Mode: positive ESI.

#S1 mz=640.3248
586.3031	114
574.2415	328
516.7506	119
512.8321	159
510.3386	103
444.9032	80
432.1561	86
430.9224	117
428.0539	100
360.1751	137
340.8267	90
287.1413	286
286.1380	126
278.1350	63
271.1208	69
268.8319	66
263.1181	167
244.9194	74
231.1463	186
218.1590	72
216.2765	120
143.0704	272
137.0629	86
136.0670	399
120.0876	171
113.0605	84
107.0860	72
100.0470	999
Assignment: By mass alone: 143.0704 C7H11O3+, 113.0605 C6H9O2+, 107.0860 C8H11+. Formula: undetermined. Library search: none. It comes off at 1866 s.

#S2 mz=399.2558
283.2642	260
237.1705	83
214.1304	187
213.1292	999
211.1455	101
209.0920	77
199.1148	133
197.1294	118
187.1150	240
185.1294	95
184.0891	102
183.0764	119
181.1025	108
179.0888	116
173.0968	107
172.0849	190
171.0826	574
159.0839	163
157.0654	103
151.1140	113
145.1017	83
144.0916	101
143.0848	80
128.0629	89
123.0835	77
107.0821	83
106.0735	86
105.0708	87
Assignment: By mass alone: 145.1017 C11H13+, 107.0821 C3H11N2O2+. Formula: undetermined. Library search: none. It comes off at 2113 s.

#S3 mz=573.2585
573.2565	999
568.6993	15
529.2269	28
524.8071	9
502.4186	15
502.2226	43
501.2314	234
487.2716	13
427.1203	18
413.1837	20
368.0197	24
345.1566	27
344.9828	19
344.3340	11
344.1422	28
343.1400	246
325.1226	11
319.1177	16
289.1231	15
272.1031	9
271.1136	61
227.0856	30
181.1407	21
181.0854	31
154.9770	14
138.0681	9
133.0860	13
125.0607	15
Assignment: By mass alone: 133.0860 C6H13O3+, 125.0607 C7H9O2+. Formula: undetermined. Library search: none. It comes off at 1633 s.

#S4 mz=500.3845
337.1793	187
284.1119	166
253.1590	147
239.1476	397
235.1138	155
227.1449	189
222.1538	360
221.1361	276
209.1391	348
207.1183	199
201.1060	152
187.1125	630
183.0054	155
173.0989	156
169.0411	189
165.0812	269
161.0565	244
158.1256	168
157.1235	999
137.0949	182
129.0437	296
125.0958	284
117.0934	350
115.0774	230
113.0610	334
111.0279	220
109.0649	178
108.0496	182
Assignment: By mass alone: 109.0649 C7H9O+. Formula: undetermined. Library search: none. It comes off at 2032 s.

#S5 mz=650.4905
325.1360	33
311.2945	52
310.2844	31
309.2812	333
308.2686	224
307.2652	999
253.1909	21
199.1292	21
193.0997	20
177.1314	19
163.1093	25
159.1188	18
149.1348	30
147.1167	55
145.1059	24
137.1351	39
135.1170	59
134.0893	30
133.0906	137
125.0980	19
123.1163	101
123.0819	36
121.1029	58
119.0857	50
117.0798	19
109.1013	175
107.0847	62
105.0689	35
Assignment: By mass alone: 135.1170 C10H15+, 119.0857 C9H11+, 109.1013 C8H13+. Formula: undetermined. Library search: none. It comes off at 2064 s.

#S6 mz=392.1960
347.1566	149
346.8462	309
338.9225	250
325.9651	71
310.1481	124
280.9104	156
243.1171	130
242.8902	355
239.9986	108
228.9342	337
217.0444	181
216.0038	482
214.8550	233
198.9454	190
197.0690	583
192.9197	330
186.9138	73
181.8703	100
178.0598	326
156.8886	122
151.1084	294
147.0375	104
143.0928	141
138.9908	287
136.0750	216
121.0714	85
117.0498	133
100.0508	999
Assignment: By mass alone: 151.1084 C5H15N2O3+, 100.0508 C3H6N3O+. Formula: undetermined. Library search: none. It comes off at 1397 s.

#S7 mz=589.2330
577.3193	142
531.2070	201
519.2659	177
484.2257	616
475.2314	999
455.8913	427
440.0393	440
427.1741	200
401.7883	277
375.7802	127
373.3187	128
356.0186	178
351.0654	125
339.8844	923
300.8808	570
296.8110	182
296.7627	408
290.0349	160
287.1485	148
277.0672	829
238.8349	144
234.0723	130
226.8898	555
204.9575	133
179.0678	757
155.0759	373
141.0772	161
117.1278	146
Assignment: By mass alone: 141.0772 C5H9N4O+, 117.1278 C7H17O+. Formula: undetermined. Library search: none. It comes off at 1607 s.

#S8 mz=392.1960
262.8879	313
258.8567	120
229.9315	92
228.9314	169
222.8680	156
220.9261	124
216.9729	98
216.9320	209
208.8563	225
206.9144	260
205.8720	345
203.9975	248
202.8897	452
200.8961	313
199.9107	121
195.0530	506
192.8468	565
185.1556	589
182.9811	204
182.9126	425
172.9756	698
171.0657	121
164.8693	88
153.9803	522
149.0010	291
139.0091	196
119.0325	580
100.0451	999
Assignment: By mass alone: 171.0657 C8H11O4+. Formula: undetermined. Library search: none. It comes off at 1561 s.

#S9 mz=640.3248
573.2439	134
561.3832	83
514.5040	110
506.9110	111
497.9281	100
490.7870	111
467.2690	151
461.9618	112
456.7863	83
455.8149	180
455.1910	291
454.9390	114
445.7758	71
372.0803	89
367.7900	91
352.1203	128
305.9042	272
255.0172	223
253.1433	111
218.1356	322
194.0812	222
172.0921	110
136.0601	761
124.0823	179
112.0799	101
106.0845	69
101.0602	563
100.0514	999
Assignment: Tentative formulas, best first: C33H41F3N7O3+, score 0.81. The first would be C33H40F3N7O3 as [M+H]+. Assuming C33H41F3N7O3+: fragments: 455.1910 C24H25F2N4O3+, 101.0602 C5H9O2+, 100.0514 C3H6N3O+. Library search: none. It comes off at 1815 s.

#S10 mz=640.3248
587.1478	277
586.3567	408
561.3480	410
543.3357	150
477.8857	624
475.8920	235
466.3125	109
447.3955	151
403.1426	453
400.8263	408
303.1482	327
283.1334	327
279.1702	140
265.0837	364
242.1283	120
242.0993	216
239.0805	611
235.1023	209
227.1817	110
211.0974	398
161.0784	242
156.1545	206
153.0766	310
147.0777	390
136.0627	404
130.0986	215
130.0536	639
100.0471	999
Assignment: By mass alone: 153.0766 C5H13O5+, 136.0627 C5H6N5+. Possible markers: 136.0627 (protonated adenine). Formula: undetermined. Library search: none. It comes off at 1941 s.

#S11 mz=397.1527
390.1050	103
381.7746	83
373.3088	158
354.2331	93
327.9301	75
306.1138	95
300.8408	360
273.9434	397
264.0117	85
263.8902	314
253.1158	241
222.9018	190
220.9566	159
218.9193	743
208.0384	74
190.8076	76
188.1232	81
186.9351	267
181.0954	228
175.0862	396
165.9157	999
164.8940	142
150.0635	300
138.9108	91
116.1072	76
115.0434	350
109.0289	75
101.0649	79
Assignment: By mass alone: 116.1072 C6H14NO+, 109.0289 C6H5O2+. Formula: undetermined. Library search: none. It comes off at 1667 s.

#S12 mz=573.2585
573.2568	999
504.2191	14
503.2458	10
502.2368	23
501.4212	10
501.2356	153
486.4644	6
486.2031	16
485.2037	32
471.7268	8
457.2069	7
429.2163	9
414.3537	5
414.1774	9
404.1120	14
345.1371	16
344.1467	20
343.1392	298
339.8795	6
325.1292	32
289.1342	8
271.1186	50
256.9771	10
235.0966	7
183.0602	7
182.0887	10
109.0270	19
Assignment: Tentative formulas, best first: C28H37N4O9+, score 0.12. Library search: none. It comes off at 1415 s.

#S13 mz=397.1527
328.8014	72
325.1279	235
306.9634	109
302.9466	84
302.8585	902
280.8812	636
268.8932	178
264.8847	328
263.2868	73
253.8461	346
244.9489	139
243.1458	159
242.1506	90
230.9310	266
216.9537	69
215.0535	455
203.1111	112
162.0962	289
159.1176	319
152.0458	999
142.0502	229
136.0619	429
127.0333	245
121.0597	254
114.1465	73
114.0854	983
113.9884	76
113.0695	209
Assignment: By mass alone: 159.1176 C12H15+, 152.0458 C6H6N3O2+, 142.0502 C6H8NO3+, 136.0619 C5H6N5+. Possible markers: 136.0619 (protonated adenine). Formula: undetermined. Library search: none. It comes off at 1835 s.

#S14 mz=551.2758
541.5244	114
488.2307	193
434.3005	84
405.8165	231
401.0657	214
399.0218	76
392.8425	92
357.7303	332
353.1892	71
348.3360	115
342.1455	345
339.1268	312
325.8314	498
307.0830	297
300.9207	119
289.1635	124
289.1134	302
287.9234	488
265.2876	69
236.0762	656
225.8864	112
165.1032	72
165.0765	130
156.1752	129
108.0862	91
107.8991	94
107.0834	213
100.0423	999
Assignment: By mass alone: 165.1032 C9H13N2O+, 165.0765 C6H13O5+, 156.1752 C10H22N+. Formula: undetermined. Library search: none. It comes off at 1564 s.

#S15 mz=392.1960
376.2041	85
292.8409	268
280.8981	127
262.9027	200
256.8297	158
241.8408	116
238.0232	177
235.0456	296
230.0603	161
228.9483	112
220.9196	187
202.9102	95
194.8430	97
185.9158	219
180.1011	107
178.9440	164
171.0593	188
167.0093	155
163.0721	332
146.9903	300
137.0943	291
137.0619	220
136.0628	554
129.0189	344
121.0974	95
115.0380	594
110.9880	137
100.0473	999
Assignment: By mass alone: 136.0628 C5H6N5+, 129.0189 C5H5O4+, 121.0974 C4H13N2O2+. Possible markers: 136.0628 (protonated adenine). Formula: undetermined. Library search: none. It comes off at 1581 s.

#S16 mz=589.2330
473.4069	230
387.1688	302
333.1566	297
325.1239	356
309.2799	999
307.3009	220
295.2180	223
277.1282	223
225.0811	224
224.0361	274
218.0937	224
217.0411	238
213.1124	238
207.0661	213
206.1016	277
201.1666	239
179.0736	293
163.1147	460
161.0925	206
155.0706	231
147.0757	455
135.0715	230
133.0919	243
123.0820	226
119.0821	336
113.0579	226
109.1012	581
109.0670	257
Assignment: By mass alone: 161.0925 C6H13N2O3+, 155.0706 C8H11O3+, 119.0821 C4H11N2O2+, 109.1012 C8H13+. Formula: undetermined. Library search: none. It comes off at 2026 s.

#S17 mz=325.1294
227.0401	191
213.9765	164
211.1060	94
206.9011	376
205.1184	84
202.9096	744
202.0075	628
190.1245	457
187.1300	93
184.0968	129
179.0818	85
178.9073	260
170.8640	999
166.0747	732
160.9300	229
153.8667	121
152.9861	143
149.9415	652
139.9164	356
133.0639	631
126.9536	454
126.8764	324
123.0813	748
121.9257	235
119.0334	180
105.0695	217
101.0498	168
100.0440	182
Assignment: By mass alone: 123.0813 C8H11O+. Formula: undetermined. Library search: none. It comes off at 1992 s.

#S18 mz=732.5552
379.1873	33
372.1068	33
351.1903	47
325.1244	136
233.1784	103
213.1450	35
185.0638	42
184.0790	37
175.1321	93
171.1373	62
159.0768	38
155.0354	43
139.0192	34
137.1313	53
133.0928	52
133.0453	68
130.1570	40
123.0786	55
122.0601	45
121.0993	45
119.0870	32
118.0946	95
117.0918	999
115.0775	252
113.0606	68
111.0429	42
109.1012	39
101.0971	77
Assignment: By mass alone: 117.0918 C6H13O2+, 113.0606 C6H9O2+. Formula: undetermined. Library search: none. It comes off at 2072 s.

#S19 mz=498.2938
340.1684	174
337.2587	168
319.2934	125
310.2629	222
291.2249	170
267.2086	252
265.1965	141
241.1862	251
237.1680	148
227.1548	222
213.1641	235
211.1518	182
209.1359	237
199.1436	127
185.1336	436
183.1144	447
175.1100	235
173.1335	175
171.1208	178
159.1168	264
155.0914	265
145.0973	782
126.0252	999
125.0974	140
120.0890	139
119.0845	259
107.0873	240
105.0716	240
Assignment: By mass alone: 173.1335 C13H17+, 145.0973 C6H13N2O2+. Formula: undetermined. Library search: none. It comes off at 1530 s.

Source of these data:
Listed for the study as a whole: Human, Rat, Mouse, Monkey
Instrument: 6530 QTOF/MS
Sample: time: 4 h; material: liver microsomes
Study: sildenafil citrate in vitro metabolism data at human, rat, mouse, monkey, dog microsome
